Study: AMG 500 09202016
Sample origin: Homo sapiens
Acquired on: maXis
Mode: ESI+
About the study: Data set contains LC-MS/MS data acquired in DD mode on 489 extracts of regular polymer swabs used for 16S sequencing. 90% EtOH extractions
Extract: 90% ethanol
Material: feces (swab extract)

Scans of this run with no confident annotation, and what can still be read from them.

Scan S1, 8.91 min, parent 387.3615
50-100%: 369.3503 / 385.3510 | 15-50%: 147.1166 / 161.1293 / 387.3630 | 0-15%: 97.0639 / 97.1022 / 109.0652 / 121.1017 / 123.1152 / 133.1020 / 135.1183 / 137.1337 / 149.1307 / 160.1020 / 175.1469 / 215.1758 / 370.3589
Ion C27H47O+, likely [M+H]+ of C27H46O; structure open.
Annotated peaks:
- 97.0639 C6H9O+
- 109.0652 C7H9O+
- 121.1017 C9H13+
- 133.1020 C10H13+
- 147.1166 C11H15+
- 369.3503 C27H45+ loss of H2O
- 370.3589 C27H46+•
- 387.3630 precursor

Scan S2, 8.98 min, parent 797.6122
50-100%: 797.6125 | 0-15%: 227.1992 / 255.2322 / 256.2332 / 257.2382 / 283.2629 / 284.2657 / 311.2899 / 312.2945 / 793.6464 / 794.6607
Ion formula probably C44H86NaO10+. Another ion of the same compound would help confirm this.

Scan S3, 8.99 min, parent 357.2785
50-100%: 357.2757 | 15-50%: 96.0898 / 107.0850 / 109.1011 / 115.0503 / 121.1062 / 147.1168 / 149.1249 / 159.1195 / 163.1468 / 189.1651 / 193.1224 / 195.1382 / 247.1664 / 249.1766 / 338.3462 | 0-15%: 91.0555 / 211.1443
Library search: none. No confident formula. By mass alone: 147.1168 C11H15+, 115.0503 C4H7N2O2+, 109.1011 C8H13+, 107.0850 C8H11+.

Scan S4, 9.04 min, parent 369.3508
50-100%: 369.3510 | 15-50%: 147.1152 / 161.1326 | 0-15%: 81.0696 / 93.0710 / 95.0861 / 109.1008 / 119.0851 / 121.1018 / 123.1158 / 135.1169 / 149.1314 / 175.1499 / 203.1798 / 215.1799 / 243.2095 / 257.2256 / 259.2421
[M+H-H2O]+ of C27H46O; best candidate, uncertain: Cholesterol, CC(C)CCCC(C)C1CCC2C3CC=C4CC(O)CCC4(C)C3CCC12C.
Annotated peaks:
- 81.0696 C6H9+
- 95.0861 C7H11+
- 109.1008 C8H13+
- 119.0851 C9H11+
- 121.1018 C9H13+
- 135.1169 C10H15+
- 161.1326 C12H17+
- 203.1798 C15H23+
- 215.1799 C16H23+
- 257.2256 C19H29+
- 259.2421 C19H31+
- 369.3510 precursor
Ranked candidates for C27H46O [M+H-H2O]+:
- Cholesterol, CC(C)CCCC(C)C1CCC2C3CC=C4CC(O)CCC4(C)C3CCC12C 0.61
- not listed 0.39

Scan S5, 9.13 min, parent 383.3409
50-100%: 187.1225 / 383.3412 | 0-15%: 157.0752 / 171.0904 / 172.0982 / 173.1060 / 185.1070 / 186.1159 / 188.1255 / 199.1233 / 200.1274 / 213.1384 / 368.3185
Ion formula probably C26H43N2+.
Annotated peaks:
- 185.1070 C12H13N2+
- 186.1159 C12H14N2+•
- 187.1225 C12H15N2+
- 199.1233 C13H15N2+
- 213.1384 C14H17N2+
- 383.3412 precursor

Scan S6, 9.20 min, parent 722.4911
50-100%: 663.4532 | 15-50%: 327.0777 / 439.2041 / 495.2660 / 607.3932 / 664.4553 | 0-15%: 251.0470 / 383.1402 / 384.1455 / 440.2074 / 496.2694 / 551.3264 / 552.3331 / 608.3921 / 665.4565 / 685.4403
Ion formula probably C44H69NO5P+.
Annotated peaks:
- 251.0470 C12H12O4P+
- 327.0777 C18H16O4P+
- 383.1402 C22H24O4P+
- 439.2041 C26H32O4P+
- 495.2660 C30H40O4P+
- 551.3264 C34H48O4P+
- 663.4532 C42H64O4P+ loss of C2H5NO

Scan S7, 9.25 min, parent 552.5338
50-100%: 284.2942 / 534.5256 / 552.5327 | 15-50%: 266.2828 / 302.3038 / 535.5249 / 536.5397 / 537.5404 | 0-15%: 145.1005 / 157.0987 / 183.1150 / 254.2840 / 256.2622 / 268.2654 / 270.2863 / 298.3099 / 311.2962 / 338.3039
Tentatively the lipid Cer 35:1;O2 (C35H69NO3, [M+H]+).
Annotated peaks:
- 145.1005 C11H13+
- 254.2840 C17H36N+
- 284.2942 C18H38NO+
- 298.3099 C19H40NO+
- 338.3039 C21H40NO2+
- 534.5256 C35H68NO2+ loss of H2O
- 552.5327 precursor

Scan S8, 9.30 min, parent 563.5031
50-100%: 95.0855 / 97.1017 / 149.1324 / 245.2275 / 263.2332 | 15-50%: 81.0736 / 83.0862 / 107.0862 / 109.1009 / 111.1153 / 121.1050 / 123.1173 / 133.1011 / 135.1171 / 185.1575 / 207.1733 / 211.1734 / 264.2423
Ion formula probably C36H67O4+.

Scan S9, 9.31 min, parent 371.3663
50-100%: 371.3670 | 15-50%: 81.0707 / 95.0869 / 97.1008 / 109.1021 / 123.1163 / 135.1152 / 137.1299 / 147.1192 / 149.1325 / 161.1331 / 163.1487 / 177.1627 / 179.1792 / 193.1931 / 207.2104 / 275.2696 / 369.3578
Ion formula C27H47+; adduct and structure open. This scan alone may not settle the call.
Annotated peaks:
- 81.0707 C6H9+
- 97.1008 C7H13+
- 109.1021 C8H13+
- 123.1163 C9H15+
- 149.1325 C11H17+
- 161.1331 C12H17+
- 163.1487 C12H19+
- 179.1792 C13H23+
- 207.2104 C15H27+
- 371.3670 precursor

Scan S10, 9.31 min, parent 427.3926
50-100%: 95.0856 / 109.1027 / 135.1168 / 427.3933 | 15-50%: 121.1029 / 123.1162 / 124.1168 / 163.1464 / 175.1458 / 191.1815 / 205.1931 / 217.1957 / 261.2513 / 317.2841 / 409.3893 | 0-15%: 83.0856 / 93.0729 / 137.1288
Ion formula C30H51O+; adduct and structure open. Much of the strong signal is not assigned to this ion.

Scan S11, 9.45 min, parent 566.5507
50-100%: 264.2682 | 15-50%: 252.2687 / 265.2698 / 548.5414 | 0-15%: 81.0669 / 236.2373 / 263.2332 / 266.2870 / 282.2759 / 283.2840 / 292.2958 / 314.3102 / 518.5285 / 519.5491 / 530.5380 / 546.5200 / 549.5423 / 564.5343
Tentatively the lipid Cer 36:1;O2 (C36H71NO3, [M+H]+). This scan alone may not settle the call.
Annotated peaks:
- 236.2373 C16H30N+
- 252.2687 C17H34N+
- 264.2682 C18H34N+
- 518.5285 C35H68NO+ loss of CH4O2
- 548.5414 C36H70NO2+ loss of H2O

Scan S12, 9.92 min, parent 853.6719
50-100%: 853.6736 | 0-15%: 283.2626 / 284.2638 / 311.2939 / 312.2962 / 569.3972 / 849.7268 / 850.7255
Ion formula C48H94NaO10+; adduct and structure open. Another ion of the same compound would help confirm this.

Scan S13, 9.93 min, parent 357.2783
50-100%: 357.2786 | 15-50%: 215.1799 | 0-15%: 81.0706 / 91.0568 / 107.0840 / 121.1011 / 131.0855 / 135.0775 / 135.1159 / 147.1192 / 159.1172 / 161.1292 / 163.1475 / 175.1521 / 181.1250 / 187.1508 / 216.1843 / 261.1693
Ion formula C24H37O2+; adduct and structure open.

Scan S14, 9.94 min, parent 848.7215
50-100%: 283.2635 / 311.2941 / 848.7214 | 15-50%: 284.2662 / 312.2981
Tentatively CCCCCCCCCCCCCCCCCC(=O)OCCOCCOCCOCCOCCOCCOCCOC(=O)CCCCCCCCCCCCCCC or a related isomer (C48H94O10, [M+NH4]+). Likely class: Glycerolipids.
Annotated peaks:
- 283.2635 C18H35O2+
- 311.2941 C20H39O2+
- 848.7214 precursor
Ranked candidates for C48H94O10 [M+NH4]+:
- CCCCCCCCCCCCCCCCCC(=O)OCCOCCOCCOCCOCCOCCOCCOC(=O)CCCCCCCCCCCCCCC 0.44
- not listed 0.56

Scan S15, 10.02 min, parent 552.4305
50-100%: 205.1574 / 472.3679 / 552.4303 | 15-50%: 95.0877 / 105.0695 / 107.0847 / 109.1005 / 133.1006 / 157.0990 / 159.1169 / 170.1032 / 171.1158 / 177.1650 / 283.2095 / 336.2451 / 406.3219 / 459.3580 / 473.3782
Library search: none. No confident formula. By mass alone: 170.1032 C6H12N5O+, 159.1169 C12H15+, 133.1006 C10H13+, 109.1005 C8H13+, 105.0695 C8H9+.

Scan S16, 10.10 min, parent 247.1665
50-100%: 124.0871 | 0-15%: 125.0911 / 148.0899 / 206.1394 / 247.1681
Ion formula probably C12H19N6+.
Annotated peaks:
- 124.0871 C6H10N3+
- 206.1394 C10H16N5+ loss of C2H3N
- 247.1681 precursor

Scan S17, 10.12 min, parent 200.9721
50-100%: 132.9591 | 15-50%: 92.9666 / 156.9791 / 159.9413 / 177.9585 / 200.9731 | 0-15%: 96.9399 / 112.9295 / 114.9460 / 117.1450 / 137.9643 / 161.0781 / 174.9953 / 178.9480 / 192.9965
Likely inorganic or metal-containing ion.

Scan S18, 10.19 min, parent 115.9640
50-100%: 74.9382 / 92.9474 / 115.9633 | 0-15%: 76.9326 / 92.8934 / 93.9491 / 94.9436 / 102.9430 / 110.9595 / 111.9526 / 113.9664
Likely inorganic or metal-containing ion.

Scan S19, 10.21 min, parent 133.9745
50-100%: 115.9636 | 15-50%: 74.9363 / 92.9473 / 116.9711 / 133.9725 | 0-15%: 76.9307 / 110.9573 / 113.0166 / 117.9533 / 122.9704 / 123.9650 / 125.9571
Likely inorganic or metal-containing ion.

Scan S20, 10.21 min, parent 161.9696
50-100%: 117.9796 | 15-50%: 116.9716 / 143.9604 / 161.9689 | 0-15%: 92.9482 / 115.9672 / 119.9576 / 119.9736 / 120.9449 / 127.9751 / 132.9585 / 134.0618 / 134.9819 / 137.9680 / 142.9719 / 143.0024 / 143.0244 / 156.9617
Likely inorganic or metal-containing ion.

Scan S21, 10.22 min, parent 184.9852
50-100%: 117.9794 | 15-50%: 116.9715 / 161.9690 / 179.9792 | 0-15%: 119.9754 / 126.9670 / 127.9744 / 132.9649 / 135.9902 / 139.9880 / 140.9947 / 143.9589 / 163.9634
Likely inorganic or metal-containing ion.

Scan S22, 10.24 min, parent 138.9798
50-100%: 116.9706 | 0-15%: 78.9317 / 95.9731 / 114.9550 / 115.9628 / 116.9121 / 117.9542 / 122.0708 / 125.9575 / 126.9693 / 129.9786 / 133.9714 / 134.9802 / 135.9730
Likely inorganic or metal-containing ion.

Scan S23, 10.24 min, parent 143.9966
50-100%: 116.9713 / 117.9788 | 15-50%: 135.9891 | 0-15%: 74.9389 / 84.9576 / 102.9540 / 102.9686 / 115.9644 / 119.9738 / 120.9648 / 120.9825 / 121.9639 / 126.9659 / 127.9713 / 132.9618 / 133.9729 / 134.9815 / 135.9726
Likely inorganic or metal-containing ion.

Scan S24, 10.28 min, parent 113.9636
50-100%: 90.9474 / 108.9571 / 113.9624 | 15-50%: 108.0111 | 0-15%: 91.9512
Probably not a sample metabolite as such: iron adduct ion, FeC2H4NO+. This scan alone may not settle the call.

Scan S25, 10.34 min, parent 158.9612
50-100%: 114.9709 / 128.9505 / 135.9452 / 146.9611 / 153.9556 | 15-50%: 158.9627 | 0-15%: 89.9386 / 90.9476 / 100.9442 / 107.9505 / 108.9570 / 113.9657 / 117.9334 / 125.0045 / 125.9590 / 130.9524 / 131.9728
Likely inorganic or metal-containing ion.
